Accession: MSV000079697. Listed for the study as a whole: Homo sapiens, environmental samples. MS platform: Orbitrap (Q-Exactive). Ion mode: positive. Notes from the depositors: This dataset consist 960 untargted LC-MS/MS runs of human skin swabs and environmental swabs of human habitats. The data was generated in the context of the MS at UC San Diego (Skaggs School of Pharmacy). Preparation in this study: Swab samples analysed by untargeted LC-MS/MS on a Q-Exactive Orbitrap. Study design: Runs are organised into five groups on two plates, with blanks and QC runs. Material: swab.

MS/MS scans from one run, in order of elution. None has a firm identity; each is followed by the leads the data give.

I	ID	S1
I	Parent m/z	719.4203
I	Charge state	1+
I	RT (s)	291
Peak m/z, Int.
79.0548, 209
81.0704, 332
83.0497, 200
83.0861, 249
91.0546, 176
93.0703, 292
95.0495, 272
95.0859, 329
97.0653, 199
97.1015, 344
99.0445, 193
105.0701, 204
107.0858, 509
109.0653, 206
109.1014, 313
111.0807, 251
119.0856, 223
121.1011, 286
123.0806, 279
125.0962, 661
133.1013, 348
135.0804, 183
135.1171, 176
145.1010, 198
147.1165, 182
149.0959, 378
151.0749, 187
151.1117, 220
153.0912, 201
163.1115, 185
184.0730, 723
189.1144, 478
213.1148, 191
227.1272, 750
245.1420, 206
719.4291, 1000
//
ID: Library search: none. No confident formula. Small ions: 109.1014 C8H13+, 107.0858 C8H11+, 97.1015 C7H13+, 95.0859 C7H11+, 81.0704 C6H9+.

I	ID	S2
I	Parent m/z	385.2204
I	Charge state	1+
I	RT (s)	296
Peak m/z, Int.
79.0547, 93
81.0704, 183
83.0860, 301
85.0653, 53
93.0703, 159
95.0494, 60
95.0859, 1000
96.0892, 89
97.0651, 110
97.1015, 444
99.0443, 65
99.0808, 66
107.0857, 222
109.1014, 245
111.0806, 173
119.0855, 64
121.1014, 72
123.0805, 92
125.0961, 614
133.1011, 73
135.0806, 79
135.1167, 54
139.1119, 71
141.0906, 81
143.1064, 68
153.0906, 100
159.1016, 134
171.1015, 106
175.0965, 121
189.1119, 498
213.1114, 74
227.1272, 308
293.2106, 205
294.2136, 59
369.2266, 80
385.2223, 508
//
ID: Best ion formula, uncertain: C20H33O7+. A better scan would help confirm this. Confidence 0.68.

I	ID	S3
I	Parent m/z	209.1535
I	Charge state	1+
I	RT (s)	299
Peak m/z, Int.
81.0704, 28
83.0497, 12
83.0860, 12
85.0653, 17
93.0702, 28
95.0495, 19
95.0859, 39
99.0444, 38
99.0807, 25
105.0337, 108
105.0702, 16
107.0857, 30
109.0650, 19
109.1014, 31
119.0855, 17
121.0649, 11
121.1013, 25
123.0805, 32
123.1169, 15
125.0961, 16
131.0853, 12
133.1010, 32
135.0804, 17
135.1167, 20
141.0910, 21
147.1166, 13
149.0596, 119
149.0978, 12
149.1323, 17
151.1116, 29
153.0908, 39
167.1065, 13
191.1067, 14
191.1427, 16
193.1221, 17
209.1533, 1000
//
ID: Peaks explained: 105.0337 C7H5O+, 95.0859 C7H11+. C13H21O2+; most likely C13H20O2 as [M+H]+. No structure assigned. Confidence 0.83.
Candidates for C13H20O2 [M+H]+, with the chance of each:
CC(=O)C=CC12OC1(C)CCCC2(C)C: 6%
CC1=CC(=O)CC(C)(C)C1C=CC(C)O: 6%
not listed: 88%

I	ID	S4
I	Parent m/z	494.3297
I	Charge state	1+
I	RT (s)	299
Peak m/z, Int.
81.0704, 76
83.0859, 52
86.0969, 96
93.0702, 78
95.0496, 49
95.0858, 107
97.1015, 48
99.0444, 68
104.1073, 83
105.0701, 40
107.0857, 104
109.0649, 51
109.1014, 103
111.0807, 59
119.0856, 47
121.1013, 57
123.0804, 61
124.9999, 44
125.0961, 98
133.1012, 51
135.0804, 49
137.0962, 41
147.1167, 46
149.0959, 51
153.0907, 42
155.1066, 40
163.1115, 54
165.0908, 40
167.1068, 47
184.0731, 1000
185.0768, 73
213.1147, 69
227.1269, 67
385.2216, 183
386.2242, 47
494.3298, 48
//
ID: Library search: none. Candidate ion formulas, none certain: C28H48NO4S+ 0.41. Small ions: 109.1014 C8H13+, 107.0857 C8H11+, 104.1073 C5H14NO+, 95.0858 C7H11+, 86.0969 C5H12N+.

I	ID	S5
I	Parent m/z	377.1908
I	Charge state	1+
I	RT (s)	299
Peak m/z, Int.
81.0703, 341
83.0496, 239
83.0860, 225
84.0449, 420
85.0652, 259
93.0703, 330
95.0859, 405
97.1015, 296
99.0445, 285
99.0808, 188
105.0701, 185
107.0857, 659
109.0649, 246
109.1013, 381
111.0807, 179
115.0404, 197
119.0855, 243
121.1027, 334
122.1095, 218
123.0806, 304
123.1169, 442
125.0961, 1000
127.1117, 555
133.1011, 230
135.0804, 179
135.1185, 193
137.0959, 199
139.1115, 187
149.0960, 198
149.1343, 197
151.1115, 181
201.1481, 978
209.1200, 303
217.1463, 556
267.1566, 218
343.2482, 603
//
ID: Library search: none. Candidate ion formulas, none certain: C16H29N2O8+ 0.38. Small ions: 127.1117 C8H15O+, 123.1169 C9H15+, 107.0857 C8H11+, 95.0859 C7H11+, 84.0449 C4H6NO+. Often a marker: 84.0449 (glutamate or glutamine fragment); isomers are possible.

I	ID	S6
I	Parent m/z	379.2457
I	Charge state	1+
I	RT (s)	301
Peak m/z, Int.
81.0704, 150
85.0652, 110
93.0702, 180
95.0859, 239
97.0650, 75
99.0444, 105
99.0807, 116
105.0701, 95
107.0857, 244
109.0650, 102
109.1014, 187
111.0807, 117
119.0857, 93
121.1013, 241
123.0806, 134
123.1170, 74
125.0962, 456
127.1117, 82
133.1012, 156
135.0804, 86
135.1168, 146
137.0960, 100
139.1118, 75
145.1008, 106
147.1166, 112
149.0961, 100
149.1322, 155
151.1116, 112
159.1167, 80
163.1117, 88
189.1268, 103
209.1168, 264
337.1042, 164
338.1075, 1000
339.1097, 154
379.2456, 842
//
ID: Best ion formula, uncertain: C22H35O5+. A better scan would help confirm this. Confidence 0.82.

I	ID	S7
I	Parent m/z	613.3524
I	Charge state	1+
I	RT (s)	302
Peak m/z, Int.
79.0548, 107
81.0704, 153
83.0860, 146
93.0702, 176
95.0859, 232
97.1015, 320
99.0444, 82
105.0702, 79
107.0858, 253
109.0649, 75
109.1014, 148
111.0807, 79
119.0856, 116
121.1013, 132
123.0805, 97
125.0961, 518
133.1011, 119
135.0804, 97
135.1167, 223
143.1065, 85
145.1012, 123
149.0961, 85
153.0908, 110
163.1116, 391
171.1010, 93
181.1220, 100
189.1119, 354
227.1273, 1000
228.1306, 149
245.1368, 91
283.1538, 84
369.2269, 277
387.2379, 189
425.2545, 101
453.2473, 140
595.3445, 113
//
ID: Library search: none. No confident formula. Small ions: 163.1116 C11H15O+, 135.1167 C10H15+, 107.0858 C8H11+, 97.1015 C7H13+, 95.0859 C7H11+.

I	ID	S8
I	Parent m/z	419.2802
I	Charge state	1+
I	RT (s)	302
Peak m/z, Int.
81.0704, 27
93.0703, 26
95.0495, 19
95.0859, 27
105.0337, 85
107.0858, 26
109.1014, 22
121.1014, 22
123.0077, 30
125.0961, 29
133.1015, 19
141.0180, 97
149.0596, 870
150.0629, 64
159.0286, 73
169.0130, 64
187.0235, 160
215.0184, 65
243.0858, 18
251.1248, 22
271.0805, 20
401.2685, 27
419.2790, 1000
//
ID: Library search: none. No confident formula. Small ions: 159.0286 C6H7O5+, 141.0180 C6H5O4+.

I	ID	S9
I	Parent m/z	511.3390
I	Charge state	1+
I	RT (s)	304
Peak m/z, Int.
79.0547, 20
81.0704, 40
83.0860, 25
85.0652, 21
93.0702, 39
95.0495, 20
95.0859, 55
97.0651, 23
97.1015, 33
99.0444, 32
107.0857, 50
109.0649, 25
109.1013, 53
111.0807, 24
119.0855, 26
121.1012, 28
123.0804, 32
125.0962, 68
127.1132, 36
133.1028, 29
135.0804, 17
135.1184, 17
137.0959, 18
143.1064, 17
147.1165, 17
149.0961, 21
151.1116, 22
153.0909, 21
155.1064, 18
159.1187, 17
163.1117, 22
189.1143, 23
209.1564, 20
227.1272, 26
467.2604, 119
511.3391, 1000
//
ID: Best ion formula, uncertain: C30H48NaO5+. Confidence 0.62.

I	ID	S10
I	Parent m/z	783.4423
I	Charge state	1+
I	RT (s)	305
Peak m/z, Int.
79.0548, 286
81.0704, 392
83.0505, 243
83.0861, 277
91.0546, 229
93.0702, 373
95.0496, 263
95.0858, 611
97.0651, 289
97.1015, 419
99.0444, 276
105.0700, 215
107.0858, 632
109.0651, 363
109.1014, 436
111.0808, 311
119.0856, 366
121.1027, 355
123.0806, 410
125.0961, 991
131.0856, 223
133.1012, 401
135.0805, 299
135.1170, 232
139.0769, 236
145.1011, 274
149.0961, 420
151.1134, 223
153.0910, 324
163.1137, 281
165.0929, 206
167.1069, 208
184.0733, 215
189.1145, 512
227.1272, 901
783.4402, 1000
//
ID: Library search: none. No confident formula. Small ions: 109.1014 C8H13+, 107.0858 C8H11+, 97.1015 C7H13+, 95.0858 C7H11+, 81.0704 C6H9+.

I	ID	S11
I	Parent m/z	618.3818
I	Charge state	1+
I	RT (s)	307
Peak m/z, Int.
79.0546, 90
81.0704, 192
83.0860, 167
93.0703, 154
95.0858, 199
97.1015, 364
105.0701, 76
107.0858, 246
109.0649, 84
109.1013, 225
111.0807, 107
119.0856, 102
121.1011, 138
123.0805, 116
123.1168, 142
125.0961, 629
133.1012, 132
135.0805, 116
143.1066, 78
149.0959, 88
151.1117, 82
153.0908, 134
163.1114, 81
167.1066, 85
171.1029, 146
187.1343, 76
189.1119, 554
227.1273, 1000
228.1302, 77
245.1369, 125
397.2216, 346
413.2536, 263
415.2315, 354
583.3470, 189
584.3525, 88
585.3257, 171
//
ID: Main product ions: 227.1273 C12H19O4+, 189.1119 C9H17O4+, 97.1015 C7H13+. Best ion formula, uncertain: C31H56NO11+.

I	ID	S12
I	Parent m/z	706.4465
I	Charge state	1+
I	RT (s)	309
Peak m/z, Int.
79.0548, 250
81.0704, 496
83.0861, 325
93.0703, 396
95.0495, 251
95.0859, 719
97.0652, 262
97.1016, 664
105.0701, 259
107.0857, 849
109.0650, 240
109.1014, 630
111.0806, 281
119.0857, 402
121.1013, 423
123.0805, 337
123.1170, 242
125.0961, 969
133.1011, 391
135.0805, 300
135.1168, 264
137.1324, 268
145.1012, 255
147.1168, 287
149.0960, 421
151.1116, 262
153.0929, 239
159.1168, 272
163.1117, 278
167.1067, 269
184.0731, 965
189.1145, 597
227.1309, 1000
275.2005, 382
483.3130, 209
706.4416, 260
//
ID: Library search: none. Candidate ion formulas, none certain: C46H60NO5+ 0.17. Small ions: 109.1014 C8H13+, 107.0857 C8H11+, 97.1016 C7H13+, 95.0859 C7H11+, 81.0704 C6H9+.

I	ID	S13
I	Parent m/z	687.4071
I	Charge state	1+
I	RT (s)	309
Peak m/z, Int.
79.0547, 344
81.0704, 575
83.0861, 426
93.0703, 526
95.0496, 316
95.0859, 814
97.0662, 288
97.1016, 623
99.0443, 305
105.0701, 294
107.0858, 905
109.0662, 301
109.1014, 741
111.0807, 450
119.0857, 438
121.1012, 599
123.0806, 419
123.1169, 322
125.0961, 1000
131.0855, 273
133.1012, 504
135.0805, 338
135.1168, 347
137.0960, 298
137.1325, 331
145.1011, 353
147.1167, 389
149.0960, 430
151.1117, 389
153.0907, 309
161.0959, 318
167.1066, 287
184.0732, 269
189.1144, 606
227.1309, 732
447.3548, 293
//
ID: Best ion formula, uncertain: C35H55N6O8+. The call may need more than this one scan. Confidence 0.68.

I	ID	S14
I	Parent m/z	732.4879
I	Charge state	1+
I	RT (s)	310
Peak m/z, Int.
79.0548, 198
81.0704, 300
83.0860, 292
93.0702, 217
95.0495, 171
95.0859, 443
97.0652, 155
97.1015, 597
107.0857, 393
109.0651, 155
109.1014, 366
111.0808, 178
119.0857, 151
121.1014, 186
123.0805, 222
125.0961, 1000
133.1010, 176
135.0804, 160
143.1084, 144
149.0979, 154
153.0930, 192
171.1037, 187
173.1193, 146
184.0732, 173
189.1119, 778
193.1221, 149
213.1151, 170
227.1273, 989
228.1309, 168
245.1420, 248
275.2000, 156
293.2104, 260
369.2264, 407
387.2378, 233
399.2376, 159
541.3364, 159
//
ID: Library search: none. Candidate ion formulas, none certain: C38H70NO12+ 0.67. If C38H70NO12+: fragment formulas: 369.2264 C20H33O6+, 227.1273 C12H19O4+, 189.1119 C9H17O4+, 107.0857 C8H11+, 97.1015 C7H13+, 95.0859 C7H11+.

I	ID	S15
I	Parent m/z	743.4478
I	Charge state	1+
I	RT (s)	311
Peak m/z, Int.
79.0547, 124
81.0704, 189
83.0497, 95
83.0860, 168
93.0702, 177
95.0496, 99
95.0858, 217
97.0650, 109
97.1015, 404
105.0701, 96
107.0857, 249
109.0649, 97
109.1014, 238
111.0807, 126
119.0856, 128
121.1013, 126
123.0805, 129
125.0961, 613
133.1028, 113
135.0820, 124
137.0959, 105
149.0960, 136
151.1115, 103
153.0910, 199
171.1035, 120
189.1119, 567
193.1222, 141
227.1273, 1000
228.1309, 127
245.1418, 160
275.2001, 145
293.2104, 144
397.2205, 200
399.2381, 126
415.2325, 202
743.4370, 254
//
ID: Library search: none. Candidate ion formulas, none certain: C46H63O8+ 0.11; C44H64NaO8+ 0.10. Small ions: 109.1014 C8H13+, 107.0857 C8H11+, 97.1015 C7H13+, 95.0858 C7H11+, 81.0704 C6H9+.
